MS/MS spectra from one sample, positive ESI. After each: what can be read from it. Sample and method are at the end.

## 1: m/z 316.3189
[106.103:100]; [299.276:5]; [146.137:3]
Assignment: Ion formula probably C19H42NO2+. This scan alone may not settle the call. Much of the strong signal is not assigned to this ion. Elutes at 670 s.

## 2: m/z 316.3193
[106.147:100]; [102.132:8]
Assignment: Ion formula probably C19H42NO2+. This scan alone may not settle the call. Much of the strong signal is not assigned to this ion. Elutes at 673 s.

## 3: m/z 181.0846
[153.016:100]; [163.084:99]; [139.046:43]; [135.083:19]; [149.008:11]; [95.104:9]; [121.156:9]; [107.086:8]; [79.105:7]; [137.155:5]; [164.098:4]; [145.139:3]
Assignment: Ion formula probably C10H13O3+. This scan alone may not settle the call. Much of the strong signal is not assigned to this ion. Elutes at 668 s.

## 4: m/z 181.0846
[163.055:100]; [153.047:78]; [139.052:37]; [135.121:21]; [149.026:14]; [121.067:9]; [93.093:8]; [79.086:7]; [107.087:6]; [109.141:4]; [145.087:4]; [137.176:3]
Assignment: Ion formula probably C10H13O3+. This scan alone may not settle the call. Much of the strong signal is not assigned to this ion. Elutes at 672 s.

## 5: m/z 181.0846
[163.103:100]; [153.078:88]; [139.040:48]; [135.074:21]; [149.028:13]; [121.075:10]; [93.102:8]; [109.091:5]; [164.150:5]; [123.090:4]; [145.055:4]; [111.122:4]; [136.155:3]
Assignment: Ion formula probably C10H13O3+. This scan alone may not settle the call. Much of the strong signal is not assigned to this ion. Elutes at 670 s.

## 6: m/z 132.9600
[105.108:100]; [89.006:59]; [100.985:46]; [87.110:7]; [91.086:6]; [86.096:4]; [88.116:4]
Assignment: Reads as inorganic or metal-containing ion. This scan alone may not settle the call. Elutes at 665 s.

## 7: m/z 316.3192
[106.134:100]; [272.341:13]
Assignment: Ion formula probably C19H42NO2+. This scan alone may not settle the call. Much of the strong signal is not assigned to this ion. Elutes at 674 s.

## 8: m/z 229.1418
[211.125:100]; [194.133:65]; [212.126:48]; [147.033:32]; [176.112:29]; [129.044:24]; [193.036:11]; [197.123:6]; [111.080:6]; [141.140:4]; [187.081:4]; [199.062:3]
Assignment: Ion formula probably C12H21O4+. This scan alone may not settle the call. Much of the strong signal is not assigned to this ion. Elutes at 664 s.

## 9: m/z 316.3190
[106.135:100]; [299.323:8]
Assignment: Ion formula probably C19H42NO2+. This scan alone may not settle the call. Much of the strong signal is not assigned to this ion. Elutes at 673 s.

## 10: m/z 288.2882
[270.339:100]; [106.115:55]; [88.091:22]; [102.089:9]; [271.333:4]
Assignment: Ion formula probably C17H38NO2+. This scan alone may not settle the call. Much of the strong signal is not assigned to this ion. Elutes at 673 s.

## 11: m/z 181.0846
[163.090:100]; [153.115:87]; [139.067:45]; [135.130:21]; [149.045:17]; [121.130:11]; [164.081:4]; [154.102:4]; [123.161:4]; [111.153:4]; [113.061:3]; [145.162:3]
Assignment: Ion formula probably C10H13O3+. This scan alone may not settle the call. Much of the strong signal is not assigned to this ion. Elutes at 671 s.

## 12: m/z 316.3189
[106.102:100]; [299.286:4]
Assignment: Ion formula probably C19H42NO2+. This scan alone may not settle the call. Much of the strong signal is not assigned to this ion. Elutes at 672 s.

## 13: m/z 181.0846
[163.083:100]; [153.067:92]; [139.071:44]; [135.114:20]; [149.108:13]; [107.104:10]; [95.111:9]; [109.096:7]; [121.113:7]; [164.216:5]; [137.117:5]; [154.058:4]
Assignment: Ion formula probably C10H13O3+. This scan alone may not settle the call. Much of the strong signal is not assigned to this ion. Elutes at 669 s.

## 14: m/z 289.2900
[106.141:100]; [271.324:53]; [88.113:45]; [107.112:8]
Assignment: Ion formula probably C17H38NO2+. What was isolated is the M+1 isotope of that ion. Elutes at 675 s.

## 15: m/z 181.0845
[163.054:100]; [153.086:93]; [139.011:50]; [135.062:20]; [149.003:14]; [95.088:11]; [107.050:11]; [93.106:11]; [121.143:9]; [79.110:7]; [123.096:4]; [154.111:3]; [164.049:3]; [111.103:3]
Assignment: Ion formula probably C10H13O3+. This scan alone may not settle the call. Much of the strong signal is not assigned to this ion. Elutes at 669 s.

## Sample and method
Organism: Homo sapiens
MS platform: LTQ Orbitrap Velos (Thermo Scientific)
Study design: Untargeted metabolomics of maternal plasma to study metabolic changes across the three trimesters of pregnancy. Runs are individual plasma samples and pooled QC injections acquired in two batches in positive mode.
Sample: material: maternal plasma
Data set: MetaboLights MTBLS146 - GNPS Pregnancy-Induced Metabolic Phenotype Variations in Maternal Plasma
